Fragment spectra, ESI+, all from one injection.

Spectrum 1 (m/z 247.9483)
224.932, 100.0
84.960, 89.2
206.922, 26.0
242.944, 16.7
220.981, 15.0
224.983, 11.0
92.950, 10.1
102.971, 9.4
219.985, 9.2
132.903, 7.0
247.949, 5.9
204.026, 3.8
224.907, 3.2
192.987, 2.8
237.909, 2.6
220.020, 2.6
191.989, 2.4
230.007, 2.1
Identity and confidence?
Likely inorganic or metal-containing ion. Retention 0.5 min.

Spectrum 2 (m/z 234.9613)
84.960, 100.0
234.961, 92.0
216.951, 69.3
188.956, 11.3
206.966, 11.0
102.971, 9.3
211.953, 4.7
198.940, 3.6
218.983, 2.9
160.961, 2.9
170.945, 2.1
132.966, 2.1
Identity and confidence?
Likely inorganic or metal-containing ion. Retention 0.6 min.

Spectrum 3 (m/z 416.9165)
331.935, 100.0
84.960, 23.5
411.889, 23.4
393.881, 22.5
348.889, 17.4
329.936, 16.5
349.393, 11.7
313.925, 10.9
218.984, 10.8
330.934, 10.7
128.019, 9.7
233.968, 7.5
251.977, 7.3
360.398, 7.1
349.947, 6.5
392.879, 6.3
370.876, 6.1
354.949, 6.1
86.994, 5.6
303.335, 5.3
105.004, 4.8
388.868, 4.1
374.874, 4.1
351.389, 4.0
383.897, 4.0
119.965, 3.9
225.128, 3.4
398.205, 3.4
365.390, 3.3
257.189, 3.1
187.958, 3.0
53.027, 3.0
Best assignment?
Likely inorganic or metal-containing ion. Retention 0.6 min.

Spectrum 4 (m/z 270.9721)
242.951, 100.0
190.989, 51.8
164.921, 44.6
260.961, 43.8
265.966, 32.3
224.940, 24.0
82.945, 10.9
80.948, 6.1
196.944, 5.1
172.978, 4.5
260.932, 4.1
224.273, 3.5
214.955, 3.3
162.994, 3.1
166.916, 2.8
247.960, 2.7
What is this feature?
Likely inorganic or metal-containing ion. Retention 0.6 min.

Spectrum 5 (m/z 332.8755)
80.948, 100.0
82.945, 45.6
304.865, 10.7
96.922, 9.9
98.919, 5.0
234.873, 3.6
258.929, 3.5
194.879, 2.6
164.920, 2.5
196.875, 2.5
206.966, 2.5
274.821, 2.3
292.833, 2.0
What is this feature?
Likely inorganic or metal-containing ion. Retention 0.7 min.

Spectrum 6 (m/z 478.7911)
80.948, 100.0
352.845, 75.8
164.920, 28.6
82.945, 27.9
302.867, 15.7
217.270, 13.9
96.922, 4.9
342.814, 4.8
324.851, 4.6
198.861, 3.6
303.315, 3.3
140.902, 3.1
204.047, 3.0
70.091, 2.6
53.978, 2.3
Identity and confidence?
Likely inorganic or metal-containing ion. Retention 0.8 min.

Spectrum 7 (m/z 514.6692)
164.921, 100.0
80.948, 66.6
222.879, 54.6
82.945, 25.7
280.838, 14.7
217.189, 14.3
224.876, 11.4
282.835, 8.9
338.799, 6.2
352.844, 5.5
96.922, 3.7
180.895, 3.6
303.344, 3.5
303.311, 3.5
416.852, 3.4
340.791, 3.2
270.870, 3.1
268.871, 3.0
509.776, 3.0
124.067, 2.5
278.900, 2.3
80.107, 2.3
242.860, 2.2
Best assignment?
Likely inorganic or metal-containing ion. Retention 0.8 min.

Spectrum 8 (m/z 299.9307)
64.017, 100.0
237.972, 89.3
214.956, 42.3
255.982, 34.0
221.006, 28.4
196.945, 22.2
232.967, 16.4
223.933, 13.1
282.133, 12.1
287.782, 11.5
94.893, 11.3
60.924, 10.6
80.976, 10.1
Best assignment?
Likely inorganic or metal-containing ion. Retention 0.8 min.

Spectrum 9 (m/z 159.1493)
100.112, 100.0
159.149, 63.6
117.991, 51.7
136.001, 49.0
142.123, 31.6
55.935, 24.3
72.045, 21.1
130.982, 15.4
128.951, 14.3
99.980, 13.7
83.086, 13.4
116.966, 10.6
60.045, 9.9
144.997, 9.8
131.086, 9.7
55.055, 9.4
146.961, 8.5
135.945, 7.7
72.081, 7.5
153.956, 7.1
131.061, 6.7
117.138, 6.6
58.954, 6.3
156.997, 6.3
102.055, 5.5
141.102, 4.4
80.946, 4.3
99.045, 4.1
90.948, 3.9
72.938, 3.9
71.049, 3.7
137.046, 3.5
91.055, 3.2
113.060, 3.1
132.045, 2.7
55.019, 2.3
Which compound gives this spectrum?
[M+H]+ of C8H18N2O; best candidate, uncertain: N-(6-aminohexyl)acetamide, CC(=O)NCCCCCCN. Retention 0.8 min.

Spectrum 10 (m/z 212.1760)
140.107, 100.0 <C8H14NO+>
183.149, 57.3 <C10H19N2O+>
194.154, 4.3
194.079, 3.0
138.066, 2.4
127.087, 2.2
58.066, 2.1
Which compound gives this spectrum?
Ion formula probably C11H22N3O+. The call may need more than this one scan. Retention 0.9 min.

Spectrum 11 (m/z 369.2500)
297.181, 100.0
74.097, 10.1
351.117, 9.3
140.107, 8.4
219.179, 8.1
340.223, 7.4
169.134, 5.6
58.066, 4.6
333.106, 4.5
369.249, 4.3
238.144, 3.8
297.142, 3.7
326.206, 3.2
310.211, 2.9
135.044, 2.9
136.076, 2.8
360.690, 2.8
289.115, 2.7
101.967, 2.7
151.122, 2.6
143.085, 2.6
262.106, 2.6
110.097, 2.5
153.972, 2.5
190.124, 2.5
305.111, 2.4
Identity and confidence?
Fragments with one fitting formula: 169.134 C9H17N2O+, 140.107 C8H14NO+, 74.097 C4H12N+. No formula scored well. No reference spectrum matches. Retention 1.1 min.

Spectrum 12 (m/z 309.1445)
309.145, 100.0 <C15H21N2O5+ precursor>
291.097, 31.0
291.135, 26.5 <C15H19N2O4+>
263.102, 15.9
246.076, 9.0 <C13H12NO4+>
245.091, 8.5
220.097, 7.4 <C12H14NO3+>
277.118, 7.1
247.107, 6.9
220.860, 6.9
273.123, 6.9 <C15H17N2O3+>
174.092, 6.8 <C11H12NO+>
202.087, 6.6 <C12H12NO2+>
203.070, 6.6 <C12H11O3+>
292.083, 6.5
263.139, 6.3 <C14H19N2O3+>
147.080, 6.0 <C10H11O+>
110.060, 5.6 <C6H8NO+>
159.080, 5.3 <C11H11O+>
273.086, 4.9
235.109, 4.8 <C12H15N2O3+>
147.092, 4.7 <C9H11N2+>
274.072, 4.6
189.090, 4.6
175.075, 4.6 <C11H11O2+>
292.121, 4.5
199.075, 4.5 <C13H11O2+>
245.127, 4.3
124.076, 4.3 <C7H10NO+>
178.086, 4.2
200.071, 4.1 <C12H10NO2+>
249.124, 4.1 <C13H17N2O3+>
281.115, 3.7 <C13H17N2O5+>
220.133, 3.7 <C13H18NO2+>
145.101, 3.6 <C11H13+>
161.060, 3.6 <C10H9O2+>
Best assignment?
The ion is C15H21N2O5+. Retention 1.4 min.

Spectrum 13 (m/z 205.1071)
99.044, 100.0 <C5H7O2+>
159.080, 13.9
131.085, 9.6
55.019, 7.6 <C3H3O+>
105.070, 6.7 <C8H9+>
117.070, 4.9
177.053, 4.9
145.065, 4.8
133.101, 4.0
145.101, 3.9
73.029, 3.9
199.988, 3.6
93.071, 3.6
135.080, 3.4
121.065, 3.4
159.117, 3.3
177.089, 3.3
171.044, 3.0
149.096, 3.0
188.070, 2.9
149.060, 2.8
187.124, 2.7
177.105, 2.6
160.076, 2.6
91.055, 2.3
Identity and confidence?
Ion formula probably C9H17O5+. Retention 1.8 min.

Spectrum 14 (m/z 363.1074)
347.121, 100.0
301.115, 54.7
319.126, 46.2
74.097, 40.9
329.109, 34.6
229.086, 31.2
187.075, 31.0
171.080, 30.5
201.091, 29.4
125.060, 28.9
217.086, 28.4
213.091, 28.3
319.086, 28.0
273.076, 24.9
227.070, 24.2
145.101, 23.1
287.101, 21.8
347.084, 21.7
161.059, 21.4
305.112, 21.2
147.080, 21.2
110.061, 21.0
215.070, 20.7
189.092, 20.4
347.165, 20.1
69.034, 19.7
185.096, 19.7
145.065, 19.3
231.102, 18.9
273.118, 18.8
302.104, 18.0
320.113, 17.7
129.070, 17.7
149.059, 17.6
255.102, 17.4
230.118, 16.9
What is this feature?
Ion formula probably C18H19O8+. Retention 1.8 min.

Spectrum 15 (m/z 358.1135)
74.097, 100.0 <C4H12N+>
322.094, 17.0 <C15H16NO7+>
219.003, 14.5
89.060, 9.9 <C4H9O2+>
248.093, 9.7 <C13H14NO4+>
305.100, 9.2
95.049, 9.1 <C6H7O+>
180.066, 9.1 <C9H10NO3+>
136.075, 8.8 <C8H10NO+>
222.113, 8.8 <C12H16NO3+>
147.080, 8.7 <C10H11O+>
149.096, 8.4 <C10H13O+>
340.100, 8.4
101.060, 8.3 <C5H9O2+>
250.106, 8.2
124.076, 8.1 <C7H10NO+>
259.097, 8.0
294.098, 8.0 <C14H16NO6+>
322.132, 7.9
323.076, 7.5
57.071, 7.1 <C4H9+>
266.103, 7.1 <C13H16NO5+>
323.114, 7.0
162.056, 6.5 <C9H8NO2+>
128.071, 6.2 <C6H10NO2+>
109.065, 6.1 <C7H9O+>
277.106, 6.1
252.085, 6.0
205.086, 5.9 <C12H13O3+>
69.034, 5.8 <C4H5O+>
149.059, 5.4 <C9H9O2+>
What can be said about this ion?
Ion formula probably C15H20NO9+. Retention 2.1 min.

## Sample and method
Source given for the study: environmental samples
Instrument: Q Exactive HF
Preparation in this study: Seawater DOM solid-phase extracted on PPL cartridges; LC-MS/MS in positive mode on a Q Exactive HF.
Method: LC-MS/MS positive mode, Q Exactive HF
Extract: PPL solid-phase extraction
Setting: incubation experiment E3
Material: seawater dissolved organic matter
Dataset: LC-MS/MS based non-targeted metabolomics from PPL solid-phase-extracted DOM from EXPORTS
